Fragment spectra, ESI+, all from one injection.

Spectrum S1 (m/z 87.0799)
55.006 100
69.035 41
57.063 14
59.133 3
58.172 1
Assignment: Best ion formula, uncertain: C5H11O+. Much of the strong signal is not assigned to this ion. Eluted at 13.8 min.

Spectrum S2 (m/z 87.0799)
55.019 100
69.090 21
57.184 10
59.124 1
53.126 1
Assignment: Best ion formula, uncertain: C5H11O+. This scan alone may not settle the call. Much of the strong signal is not assigned to this ion. Eluted at 13.5 min.

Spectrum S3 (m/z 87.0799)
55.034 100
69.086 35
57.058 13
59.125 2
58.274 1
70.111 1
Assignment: Best ion formula, uncertain: C5H11O+. This scan alone may not settle the call. Much of the strong signal is not assigned to this ion. Eluted at 13.7 min.

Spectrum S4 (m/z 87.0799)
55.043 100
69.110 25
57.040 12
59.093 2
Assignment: Ion formula C5H11O+; adduct and structure open. This scan alone may not settle the call. Much of the strong signal is not assigned to this ion. Eluted at 13.5 min.

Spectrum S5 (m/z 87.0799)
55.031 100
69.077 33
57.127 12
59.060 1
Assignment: Best ion formula, uncertain: C5H11O+. This scan alone may not settle the call. Much of the strong signal is not assigned to this ion. Eluted at 13.8 min.

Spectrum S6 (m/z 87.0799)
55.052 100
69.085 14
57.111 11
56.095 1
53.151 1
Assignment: Ion formula C5H11O+; adduct and structure open. This scan alone may not settle the call. Much of the strong signal is not assigned to this ion. Eluted at 13.4 min.

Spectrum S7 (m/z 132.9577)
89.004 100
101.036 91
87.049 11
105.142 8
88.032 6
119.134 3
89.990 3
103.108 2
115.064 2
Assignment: Reads as inorganic or metal-containing ion. This scan alone may not settle the call. (p = 0.78). Eluted at 14.0 min.

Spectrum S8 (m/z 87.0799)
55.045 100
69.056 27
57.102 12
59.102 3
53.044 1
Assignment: Best ion formula, uncertain: C5H11O+. This scan alone may not settle the call. Much of the strong signal is not assigned to this ion. Eluted at 13.7 min.

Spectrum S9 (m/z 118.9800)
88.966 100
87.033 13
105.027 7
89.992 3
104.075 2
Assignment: Reads as inorganic or metal-containing ion. This scan alone may not settle the call. (p = 0.78). Eluted at 13.9 min.

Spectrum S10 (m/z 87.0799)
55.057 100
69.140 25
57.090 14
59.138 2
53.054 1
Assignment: Ion formula C5H11O+; adduct and structure open. This scan alone may not settle the call. Much of the strong signal is not assigned to this ion. Eluted at 13.6 min.

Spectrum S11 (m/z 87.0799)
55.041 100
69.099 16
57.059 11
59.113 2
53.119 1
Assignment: Ion formula C5H11O+; adduct and structure open. This scan alone may not settle the call. Much of the strong signal is not assigned to this ion. Eluted at 13.5 min.

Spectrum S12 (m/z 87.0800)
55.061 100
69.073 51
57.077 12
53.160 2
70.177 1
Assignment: Ion formula C5H11O+; adduct and structure open. This scan alone may not settle the call. Much of the strong signal is not assigned to this ion. Eluted at 14.0 min.

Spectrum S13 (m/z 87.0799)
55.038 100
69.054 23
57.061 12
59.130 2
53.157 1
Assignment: Best ion formula, uncertain: C5H11O+. This scan alone may not settle the call. Much of the strong signal is not assigned to this ion. Eluted at 13.5 min.

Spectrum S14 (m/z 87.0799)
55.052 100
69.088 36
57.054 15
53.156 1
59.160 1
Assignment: Ion formula C5H11O+; adduct and structure open. This scan alone may not settle the call. Much of the strong signal is not assigned to this ion. Eluted at 13.8 min.

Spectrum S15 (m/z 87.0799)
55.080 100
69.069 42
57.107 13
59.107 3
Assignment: Ion formula C5H11O+; adduct and structure open. This scan alone may not settle the call. Much of the strong signal is not assigned to this ion. Eluted at 13.9 min.

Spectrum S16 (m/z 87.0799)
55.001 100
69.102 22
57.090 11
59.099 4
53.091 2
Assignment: Ion formula C5H11O+; adduct and structure open. This scan alone may not settle the call. Much of the strong signal is not assigned to this ion. Eluted at 13.4 min.

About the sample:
Organism or sample type: Homo sapiens
Acquired on: LTQ Orbitrap Velos (Thermo Scientific)
Preparation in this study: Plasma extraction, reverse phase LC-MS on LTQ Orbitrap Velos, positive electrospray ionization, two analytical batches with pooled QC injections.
Material: maternal plasma
Title: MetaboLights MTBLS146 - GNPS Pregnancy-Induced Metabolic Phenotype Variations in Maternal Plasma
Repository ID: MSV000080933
